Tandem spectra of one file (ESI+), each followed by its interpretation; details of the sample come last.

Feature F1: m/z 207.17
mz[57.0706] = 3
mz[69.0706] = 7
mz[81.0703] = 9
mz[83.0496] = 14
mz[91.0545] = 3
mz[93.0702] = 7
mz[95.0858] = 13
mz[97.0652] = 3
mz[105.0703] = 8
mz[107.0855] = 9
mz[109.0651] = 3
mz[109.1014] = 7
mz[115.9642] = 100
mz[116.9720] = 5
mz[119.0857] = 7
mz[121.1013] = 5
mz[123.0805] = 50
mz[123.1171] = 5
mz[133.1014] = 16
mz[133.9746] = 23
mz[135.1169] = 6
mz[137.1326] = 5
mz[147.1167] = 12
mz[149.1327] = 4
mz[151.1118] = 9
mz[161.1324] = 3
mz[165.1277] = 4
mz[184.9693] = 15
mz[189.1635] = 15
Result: No confident match or formula. It comes off at 5.5 min.

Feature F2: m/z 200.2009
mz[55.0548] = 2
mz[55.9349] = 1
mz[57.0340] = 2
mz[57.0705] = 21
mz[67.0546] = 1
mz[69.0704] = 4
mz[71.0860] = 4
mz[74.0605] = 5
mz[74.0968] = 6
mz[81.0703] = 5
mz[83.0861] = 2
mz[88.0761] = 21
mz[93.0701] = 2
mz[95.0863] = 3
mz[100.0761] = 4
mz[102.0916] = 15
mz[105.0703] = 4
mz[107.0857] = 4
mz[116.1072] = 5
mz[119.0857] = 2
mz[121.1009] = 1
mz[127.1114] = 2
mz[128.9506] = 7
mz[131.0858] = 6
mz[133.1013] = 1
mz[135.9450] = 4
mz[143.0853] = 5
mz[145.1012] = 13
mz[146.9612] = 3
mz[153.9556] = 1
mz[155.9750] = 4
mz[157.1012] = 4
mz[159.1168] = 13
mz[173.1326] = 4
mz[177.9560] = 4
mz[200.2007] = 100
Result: Small ions: 116.1072 C6H14NO+, 102.0916 C5H12NO+, 100.0761 C5H10NO+, 88.0761 C4H10NO+, 83.0861 C6H11+, 74.0968 C4H12N+, 74.0605 C3H8NO+, 71.0860 C5H11+, 69.0704 C5H9+, 57.0705 C4H9+, 57.0340 C3H5O+, 55.0548 C4H7+. It comes off at 5.5 min.

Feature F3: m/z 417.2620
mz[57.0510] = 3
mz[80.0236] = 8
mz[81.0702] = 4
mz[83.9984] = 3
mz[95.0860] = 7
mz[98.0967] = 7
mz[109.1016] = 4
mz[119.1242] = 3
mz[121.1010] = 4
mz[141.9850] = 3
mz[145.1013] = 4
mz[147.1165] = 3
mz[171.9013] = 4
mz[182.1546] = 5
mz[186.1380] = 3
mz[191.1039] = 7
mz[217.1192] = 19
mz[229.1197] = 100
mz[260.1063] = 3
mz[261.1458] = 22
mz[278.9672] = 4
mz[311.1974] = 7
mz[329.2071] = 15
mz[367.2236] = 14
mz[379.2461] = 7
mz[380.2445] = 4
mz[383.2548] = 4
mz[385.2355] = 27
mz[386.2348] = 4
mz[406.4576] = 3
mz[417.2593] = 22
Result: Small ions: 98.0967 C6H12N+, 95.0860 C7H11+. It comes off at 5.5 min.

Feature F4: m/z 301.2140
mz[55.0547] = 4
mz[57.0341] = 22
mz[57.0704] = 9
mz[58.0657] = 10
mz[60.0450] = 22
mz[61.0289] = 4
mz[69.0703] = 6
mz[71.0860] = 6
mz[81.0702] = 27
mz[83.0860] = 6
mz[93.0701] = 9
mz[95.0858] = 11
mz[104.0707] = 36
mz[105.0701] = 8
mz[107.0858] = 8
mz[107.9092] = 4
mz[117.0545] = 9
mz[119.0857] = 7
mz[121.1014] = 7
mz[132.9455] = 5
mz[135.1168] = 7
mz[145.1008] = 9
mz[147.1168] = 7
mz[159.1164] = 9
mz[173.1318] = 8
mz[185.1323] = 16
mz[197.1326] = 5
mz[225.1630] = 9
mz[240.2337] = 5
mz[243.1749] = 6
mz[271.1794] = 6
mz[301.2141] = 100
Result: Small ions: 147.1168 C11H15+, 135.1168 C10H15+, 119.0857 C9H11+, 117.0545 C5H9O3+, 107.0858 C8H11+, 105.0701 C8H9+, 104.0707 C4H10NO2+, 95.0858 C7H11+, 93.0701 C7H9+, 83.0860 C6H11+, 81.0702 C6H9+, 71.0860 C5H11+, 69.0703 C5H9+, 61.0289 C2H5O2+, 60.0450 C2H6NO+, 58.0657 C3H8N+, 57.0704 C4H9+, 57.0341 C3H5O+, 55.0547 C4H7+. It comes off at 5.5 min.

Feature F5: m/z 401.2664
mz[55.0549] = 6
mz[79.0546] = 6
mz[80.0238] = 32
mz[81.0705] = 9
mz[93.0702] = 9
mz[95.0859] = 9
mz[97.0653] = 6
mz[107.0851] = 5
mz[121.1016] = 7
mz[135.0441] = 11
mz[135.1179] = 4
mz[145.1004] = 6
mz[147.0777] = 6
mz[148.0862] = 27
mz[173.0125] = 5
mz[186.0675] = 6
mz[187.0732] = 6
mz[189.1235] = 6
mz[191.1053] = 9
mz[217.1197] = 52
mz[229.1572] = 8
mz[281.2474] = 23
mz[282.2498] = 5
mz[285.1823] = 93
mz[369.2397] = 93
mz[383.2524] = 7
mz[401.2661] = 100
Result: Small ions: 97.0653 C6H9O+, 95.0859 C7H11+, 93.0702 C7H9+, 81.0705 C6H9+, 79.0546 C6H7+, 55.0549 C4H7+. It comes off at 5.5 min.

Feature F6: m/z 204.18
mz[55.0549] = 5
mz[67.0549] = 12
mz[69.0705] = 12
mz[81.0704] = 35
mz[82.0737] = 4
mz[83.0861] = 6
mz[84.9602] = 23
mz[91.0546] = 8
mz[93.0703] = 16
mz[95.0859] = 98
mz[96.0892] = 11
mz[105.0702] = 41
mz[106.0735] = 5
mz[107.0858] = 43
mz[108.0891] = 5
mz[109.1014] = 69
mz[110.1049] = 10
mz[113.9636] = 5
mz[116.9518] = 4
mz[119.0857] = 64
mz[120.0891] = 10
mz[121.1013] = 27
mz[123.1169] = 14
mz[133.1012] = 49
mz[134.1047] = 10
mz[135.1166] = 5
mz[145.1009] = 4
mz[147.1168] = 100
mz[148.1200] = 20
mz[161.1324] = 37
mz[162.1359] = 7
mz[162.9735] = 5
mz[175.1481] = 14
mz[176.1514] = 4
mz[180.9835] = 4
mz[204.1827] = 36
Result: Unknown. It comes off at 5.5 min.

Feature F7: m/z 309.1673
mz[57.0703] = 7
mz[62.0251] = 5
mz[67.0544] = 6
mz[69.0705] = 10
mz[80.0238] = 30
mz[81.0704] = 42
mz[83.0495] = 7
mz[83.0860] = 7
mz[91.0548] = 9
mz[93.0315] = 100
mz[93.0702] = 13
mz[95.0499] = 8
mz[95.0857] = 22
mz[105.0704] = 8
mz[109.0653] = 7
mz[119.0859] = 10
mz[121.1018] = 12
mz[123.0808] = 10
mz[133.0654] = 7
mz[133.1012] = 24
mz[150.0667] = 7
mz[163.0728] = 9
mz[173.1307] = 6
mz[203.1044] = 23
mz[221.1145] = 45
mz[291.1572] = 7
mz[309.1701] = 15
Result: Small ions: 133.1012 C10H13+, 123.0808 C8H11O+, 119.0859 C9H11+, 109.0653 C7H9O+, 105.0704 C8H9+, 95.0857 C7H11+, 95.0499 C6H7O+, 93.0702 C7H9+, 91.0548 C7H7+, 83.0860 C6H11+, 83.0495 C5H7O+, 81.0704 C6H9+, 69.0705 C5H9+, 67.0544 C5H7+, 57.0703 C4H9+. It comes off at 5.5 min.

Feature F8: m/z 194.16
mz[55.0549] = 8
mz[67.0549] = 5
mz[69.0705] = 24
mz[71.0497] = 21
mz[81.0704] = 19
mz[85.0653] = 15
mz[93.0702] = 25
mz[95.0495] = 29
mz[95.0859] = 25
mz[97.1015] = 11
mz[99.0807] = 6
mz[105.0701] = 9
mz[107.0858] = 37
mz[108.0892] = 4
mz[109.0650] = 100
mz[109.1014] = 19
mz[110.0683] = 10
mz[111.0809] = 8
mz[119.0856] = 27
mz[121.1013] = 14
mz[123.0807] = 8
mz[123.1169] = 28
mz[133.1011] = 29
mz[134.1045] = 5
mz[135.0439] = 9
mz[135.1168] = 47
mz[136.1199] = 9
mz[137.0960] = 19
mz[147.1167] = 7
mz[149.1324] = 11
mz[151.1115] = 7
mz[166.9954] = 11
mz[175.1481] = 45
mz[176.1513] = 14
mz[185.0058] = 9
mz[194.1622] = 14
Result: Unassigned. It comes off at 5.5 min.

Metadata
Organism or sample type: Euphorbiaceae
Instrument: Q-Exactive Plus
Preparation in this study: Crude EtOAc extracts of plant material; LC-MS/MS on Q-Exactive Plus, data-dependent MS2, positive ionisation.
Extract: ethyl acetate
Method: Q-Exactive Plus, ddMS2, positive mode
Setting: New Caledonia
Material: plant crude extract
Data set: New Caledonian Euphorbiaceae part2
